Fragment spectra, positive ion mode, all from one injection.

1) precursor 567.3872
70.065 30 C4H8N+
72.081 39 C4H10N+
84.045 7 C4H6NO+
84.081 10 C5H10N+
86.097 100 C5H12N+
115.895 6
116.070 8 C5H10NO2+
120.081 22 C8H10N+
121.084 6
136.076 8 C8H10NO+
143.118 8 C7H15N2O+
144.908 5
157.134 11 C8H17N2O+
171.113 9 C8H15N2O2+
185.129 12 C9H17N2O2+
185.164 8 C10H21N2O+
188.791 6
242.150 7 C11H20N3O3+
341.220 7 C16H29N4O4+
407.347 7
567.387 41 C28H51N6O6+ precursor
Result: Best ion formula, uncertain: C28H51N6O6+. Another ion of the same compound would help confirm this. tR 226 s.

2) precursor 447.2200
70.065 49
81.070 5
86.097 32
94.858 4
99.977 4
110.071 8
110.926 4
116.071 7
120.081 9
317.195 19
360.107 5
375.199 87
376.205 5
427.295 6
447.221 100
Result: Fragments with one fitting formula: 120.081 C8H10N+, 116.071 C5H10NO2+, 110.071 C5H8N3+, 86.097 C5H12N+, 81.070 C6H9+, 70.065 C4H8N+. Candidate ion formulas, none certain: C17H31N6O8+ (score 0.16, explains 73%). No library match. tR 226 s.

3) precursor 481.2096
56.050 5 C3H6N+
70.066 27 C4H8N+
72.081 27 C4H10N+
74.060 5 C3H8NO+
84.081 8 C5H10N+
86.097 100 C5H12N+
102.055 6 C4H8NO2+
110.072 7
116.071 5 C5H10NO2+
120.081 24 C8H10N+
123.079 5
126.022 5
136.076 22 C8H10NO+
156.078 5
166.086 7 C9H12NO2+
173.129 4 C8H17N2O2+
175.121 4
246.112 6 C14H16NO3+
276.123 10 C15H18NO4+
424.765 4
443.855 4
481.211 49 C25H34KN2O5+ precursor
Result: Ion C25H34KN2O5+, likely [M+K]+ of C25H34N2O5; structure open. Another ion of the same compound would help confirm this. tR 198 s.

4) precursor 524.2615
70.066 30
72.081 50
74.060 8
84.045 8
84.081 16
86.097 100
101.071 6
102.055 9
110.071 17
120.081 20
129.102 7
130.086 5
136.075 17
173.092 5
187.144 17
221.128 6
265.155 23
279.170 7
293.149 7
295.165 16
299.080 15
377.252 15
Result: Fragments with one fitting formula: 173.092 C7H13N2O3+, 129.102 C6H13N2O+, 120.081 C8H10N+, 110.071 C5H8N3+, 102.055 C4H8NO2+, 101.071 C4H9N2O+, 86.097 C5H12N+, 84.081 C5H10N+, 84.045 C4H6NO+, 74.060 C3H8NO+, 72.081 C4H10N+, 70.066 C4H8N+. No confident formula. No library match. tR 163 s.

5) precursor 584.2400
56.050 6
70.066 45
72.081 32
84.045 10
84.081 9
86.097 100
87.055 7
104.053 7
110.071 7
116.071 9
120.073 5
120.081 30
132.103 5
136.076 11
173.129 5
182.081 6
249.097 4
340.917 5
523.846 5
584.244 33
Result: Fragments with one fitting formula: 136.076 C8H10NO+, 120.081 C8H10N+, 116.071 C5H10NO2+, 110.071 C5H8N3+, 87.055 C3H7N2O+, 86.097 C5H12N+, 84.081 C5H10N+, 84.045 C4H6NO+, 72.081 C4H10N+, 70.066 C4H8N+, 56.050 C3H6N+. Candidate ion formulas, none certain: C21H38N5O14+ (score 0.09, explains 86%). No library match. tR 215 s.

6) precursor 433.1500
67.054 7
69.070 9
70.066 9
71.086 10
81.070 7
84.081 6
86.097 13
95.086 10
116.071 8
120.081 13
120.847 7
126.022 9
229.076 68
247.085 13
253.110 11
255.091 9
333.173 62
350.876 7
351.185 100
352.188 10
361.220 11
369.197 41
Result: Fragments with one fitting formula: 120.081 C8H10N+, 116.071 C5H10NO2+, 95.086 C7H11+, 86.097 C5H12N+, 84.081 C5H10N+, 81.070 C6H9+, 71.086 C5H11+, 70.066 C4H8N+, 69.070 C5H9+, 67.054 C5H7+. No confident formula. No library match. tR 226 s.

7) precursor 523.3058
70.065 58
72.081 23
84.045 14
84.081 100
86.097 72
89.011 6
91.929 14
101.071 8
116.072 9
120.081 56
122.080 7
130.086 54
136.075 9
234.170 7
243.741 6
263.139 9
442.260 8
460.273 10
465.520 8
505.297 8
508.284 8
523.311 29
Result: Fragments with one fitting formula: 120.081 C8H10N+, 116.072 C5H10NO2+, 101.071 C4H9N2O+, 86.097 C5H12N+, 84.081 C5H10N+, 84.045 C4H6NO+, 72.081 C4H10N+, 70.065 C4H8N+. Candidate ion formulas, none certain: C33H39N4O2+ (score 0.10, explains 83%); C25H43N6O4S+ (score 0.09, explains 90%). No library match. tR 219 s.

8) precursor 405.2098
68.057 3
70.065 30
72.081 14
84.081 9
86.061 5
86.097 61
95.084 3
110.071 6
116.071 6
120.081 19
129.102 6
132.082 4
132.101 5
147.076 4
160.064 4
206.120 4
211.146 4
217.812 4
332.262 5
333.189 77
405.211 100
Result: Fragments with one fitting formula: 147.076 C5H11N2O3+, 132.082 C9H10N+, 120.081 C8H10N+, 116.071 C5H10NO2+, 110.071 C5H8N3+, 86.097 C5H12N+, 86.061 C4H8NO+, 84.081 C5H10N+, 72.081 C4H10N+, 70.065 C4H8N+. No confident formula. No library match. tR 188 s.

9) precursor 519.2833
70.066 24 C4H8N+
72.081 14 C4H10N+
84.044 7 C4H6NO+
84.081 8 C5H10N+
86.097 92 C5H12N+
98.060 7 C5H8NO+
110.072 12 C5H8N3+
116.071 100 C5H10NO2+
120.081 83 C8H10N+
136.076 19 C8H10NO+
173.129 38 C8H17N2O2+
183.149 9 C10H19N2O+
201.124 14 C9H17N2O3+
206.118 8 C12H16NO2+
211.144 71 C11H19N2O2+
229.155 26 C11H21N2O3+
239.139 52 C12H19N2O3+
257.149 18 C12H21N2O4+
263.139 56 C14H19N2O3+
270.145 7 C12H20N3O4+
288.155 6 C12H22N3O5+
386.208 7 C21H28N3O4+
Result: Ion C26H39N4O7+, likely [M+H]+ of C26H38N4O7; structure open. This scan alone may not settle the call. tR 178 s.

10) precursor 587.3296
70.066 38 C4H8N+
72.081 31 C4H10N+
84.081 7 C5H10N+
86.097 100 C5H12N+
110.071 14 C5H8N3+
116.071 32 C5H10NO2+
187.144 13 C9H19N2O2+
215.138 10
221.129 12 C12H17N2O2+
229.155 18 C11H21N2O3+
249.124 7 C13H17N2O3+
251.140 20 C13H19N2O3+
265.155 32 C14H21N2O3+
269.150 7 C13H21N2O4+
279.135 15 C14H19N2O4+
293.151 26 C15H21N2O4+
295.165 48 C15H23N2O4+
313.177 19 C15H25N2O5+
323.159 29 C16H23N2O5+
331.186 12 C15H27N2O6+
341.173 7
406.233 15 C21H32N3O5+
Result: Best ion formula, uncertain: C27H47N4O10+. tR 166 s.

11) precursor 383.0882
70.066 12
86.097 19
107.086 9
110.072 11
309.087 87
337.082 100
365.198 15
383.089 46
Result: Precursor loses CH2O2 to 337.082, C2H2O3 to 309.087. Candidate ion formulas, none certain: C19H15N2O7+ (score 0.71, explains 81%); C11H21N4O7P2+ (score 0.12, explains 90%). If right, neutral C19H14N2O7, [M+H]+. If C19H15N2O7+: assigned ions: 337.082 C18H13N2O5+, 309.087 C17H13N2O4+. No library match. tR 214 s.

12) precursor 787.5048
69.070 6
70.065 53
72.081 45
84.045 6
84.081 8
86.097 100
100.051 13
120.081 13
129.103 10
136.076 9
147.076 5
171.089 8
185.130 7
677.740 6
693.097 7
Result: Fragments with one fitting formula: 136.076 C8H10NO+, 129.103 C6H13N2O+, 120.081 C8H10N+, 100.051 C3H6N3O+, 86.097 C5H12N+, 84.081 C5H10N+, 84.045 C4H6NO+, 72.081 C4H10N+, 70.065 C4H8N+, 69.070 C5H9+. No confident formula. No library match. tR 231 s.

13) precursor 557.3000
70.066 34 C4H8N+
72.081 30 C4H10N+
84.044 5 C4H6NO+
84.081 6 C5H10N+
86.097 100 C5H12N+
102.055 7 C4H8NO2+
116.071 25 C5H10NO2+
120.081 62 C8H10N+
129.102 7 C6H13N2O+
136.076 18 C8H10NO+
173.130 5
173.146 5
211.145 6 C11H19N2O2+
222.135 6 C9H20NO5+
249.160 8 C14H21N2O2+
263.138 6
267.172 6 C14H23N2O3+
311.084 5
395.145 5
409.822 5
481.286 5
557.303 10 C26H45N4O7S+ precursor
Result: Best ion formula, uncertain: C26H45N4O7S+. Another ion of the same compound would help confirm this. tR 211 s.

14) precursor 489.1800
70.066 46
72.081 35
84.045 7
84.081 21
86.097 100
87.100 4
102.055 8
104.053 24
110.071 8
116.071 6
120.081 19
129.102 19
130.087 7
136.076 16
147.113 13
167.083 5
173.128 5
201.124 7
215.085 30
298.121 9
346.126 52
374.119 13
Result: Fragments with one fitting formula: 147.113 C6H15N2O2+, 136.076 C8H10NO+, 130.087 C6H12NO2+, 120.081 C8H10N+, 116.071 C5H10NO2+, 102.055 C4H8NO2+, 86.097 C5H12N+, 84.081 C5H10N+, 84.045 C4H6NO+, 72.081 C4H10N+, 70.066 C4H8N+. Candidate ion formulas, none certain: C23H29N4O6S+ (score 0.12, explains 100%). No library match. tR 169 s.

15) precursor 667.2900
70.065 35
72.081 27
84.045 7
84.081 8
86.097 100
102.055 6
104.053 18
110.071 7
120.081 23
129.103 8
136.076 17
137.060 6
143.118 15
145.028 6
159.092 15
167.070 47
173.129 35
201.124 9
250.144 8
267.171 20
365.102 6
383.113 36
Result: Fragments with one fitting formula: 159.092 C10H11N2+, 136.076 C8H10NO+, 129.103 C6H13N2O+, 120.081 C8H10N+, 110.071 C5H8N3+, 102.055 C4H8NO2+, 86.097 C5H12N+, 84.081 C5H10N+, 84.045 C4H6NO+, 72.081 C4H10N+, 70.065 C4H8N+. Candidate ion formulas, none certain: C32H47N2O11S+ (score 0.13, explains 97%). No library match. tR 228 s.

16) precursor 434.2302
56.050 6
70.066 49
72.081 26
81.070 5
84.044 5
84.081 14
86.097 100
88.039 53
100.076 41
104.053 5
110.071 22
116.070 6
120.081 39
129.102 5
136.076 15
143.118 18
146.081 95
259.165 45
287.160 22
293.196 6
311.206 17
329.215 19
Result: Fragments with one fitting formula: 146.081 C6H12NO3+, 143.118 C7H15N2O+, 136.076 C8H10NO+, 120.081 C8H10N+, 116.070 C5H10NO2+, 110.071 C5H8N3+, 100.076 C5H10NO+, 88.039 C3H6NO2+, 86.097 C5H12N+, 84.081 C5H10N+, 72.081 C4H10N+, 70.066 C4H8N+, 56.050 C3H6N+. No confident formula. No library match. tR 188 s.

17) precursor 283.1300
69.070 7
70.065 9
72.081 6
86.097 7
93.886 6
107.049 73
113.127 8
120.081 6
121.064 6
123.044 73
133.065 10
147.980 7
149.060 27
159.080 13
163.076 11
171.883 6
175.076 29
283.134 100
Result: Fragments with one fitting formula: 120.081 C8H10N+, 107.049 C7H7O+, 86.097 C5H12N+, 72.081 C4H10N+, 70.065 C4H8N+, 69.070 C5H9+. Candidate ion formulas, none certain: C13H19N2O5+ (score 0.12, explains 80%). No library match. tR 187 s.

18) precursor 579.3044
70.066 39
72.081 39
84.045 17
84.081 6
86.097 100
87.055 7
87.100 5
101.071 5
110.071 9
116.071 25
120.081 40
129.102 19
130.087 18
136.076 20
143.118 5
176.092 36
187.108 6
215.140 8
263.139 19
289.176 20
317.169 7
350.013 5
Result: Fragments with one fitting formula: 136.076 C8H10NO+, 130.087 C6H12NO2+, 120.081 C8H10N+, 116.071 C5H10NO2+, 110.071 C5H8N3+, 101.071 C4H9N2O+, 87.055 C3H7N2O+, 86.097 C5H12N+, 84.081 C5H10N+, 84.045 C4H6NO+, 72.081 C4H10N+, 70.066 C4H8N+. No confident formula. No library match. tR 188 s.

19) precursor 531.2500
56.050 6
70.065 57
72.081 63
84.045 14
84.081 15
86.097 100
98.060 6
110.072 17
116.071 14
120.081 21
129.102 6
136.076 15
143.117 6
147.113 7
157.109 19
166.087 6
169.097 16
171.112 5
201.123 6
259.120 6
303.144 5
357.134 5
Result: Fragments with one fitting formula: 147.113 C6H15N2O2+, 136.076 C8H10NO+, 120.081 C8H10N+, 116.071 C5H10NO2+, 86.097 C5H12N+, 84.081 C5H10N+, 84.045 C4H6NO+, 72.081 C4H10N+, 70.065 C4H8N+, 56.050 C3H6N+. Candidate ion formulas, none certain: C19H39N4O13+ (score 0.30, explains 100%). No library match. tR 186 s.

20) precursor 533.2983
70.066 55 C4H8N+
72.081 45 C4H10N+
74.060 7 C3H8NO+
84.045 9 C4H6NO+
84.081 25 C5H10N+
86.097 90 C5H12N+
110.072 10 C5H8N3+
112.076 24 C6H10NO+
116.071 82 C5H10NO2+
120.081 93 C8H10N+
129.102 19 C6H13N2O+
130.087 100 C6H12NO2+
136.076 20 C8H10NO+
147.113 7 C6H15N2O2+
176.108 9 C11H14NO+
201.123 8 C9H17N2O3+
225.160 51 C12H21N2O2+
243.171 60 C12H23N2O3+
253.155 36 C13H21N2O3+
263.139 72 C14H19N2O3+
263.165 7 C16H23O3+
271.166 23 C13H23N2O4+
Result: Ion C27H41N4O7+, likely [M+H]+ of C27H40N4O7; structure open. This scan alone may not settle the call. tR 182 s.

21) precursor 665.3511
69.070 5 C5H9+
70.065 59 C4H8N+
72.081 79 C4H10N+
74.060 7 C3H8NO+
84.045 9 C4H6NO+
84.081 10 C5H10N+
86.097 100 C5H12N+
87.055 7 C3H7N2O+
87.100 7
102.055 9 C4H8NO2+
104.053 6
110.071 23 C5H8N3+
116.071 7 C5H10NO2+
120.081 12 C8H10N+
129.102 12 C6H13N2O+
136.076 10 C8H10NO+
137.060 8 C8H9O2+
143.118 5 C7H15N2O+
185.166 9 C10H21N2O+
213.087 18 C9H13N2O4+
326.172 9 C15H24N3O5+
Result: Best ion formula, uncertain: C31H49N6O10+. tR 196 s.

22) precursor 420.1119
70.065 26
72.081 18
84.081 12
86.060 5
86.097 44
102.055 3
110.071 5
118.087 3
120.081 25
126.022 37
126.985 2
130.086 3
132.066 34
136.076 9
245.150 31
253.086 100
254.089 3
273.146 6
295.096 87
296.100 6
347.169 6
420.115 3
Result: Fragments with one fitting formula: 132.066 C5H10NO3+, 120.081 C8H10N+, 86.097 C5H12N+, 86.060 C4H8NO+, 84.081 C5H10N+, 72.081 C4H10N+, 70.065 C4H8N+. No confident formula. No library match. tR 189 s.

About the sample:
Sample origin: Mus musculus
Instrument: Q Exactive
Method: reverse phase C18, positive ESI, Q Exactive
Extract: methanol-water (1:1)
Dataset: ABX 3D Mouse Plates 1-16
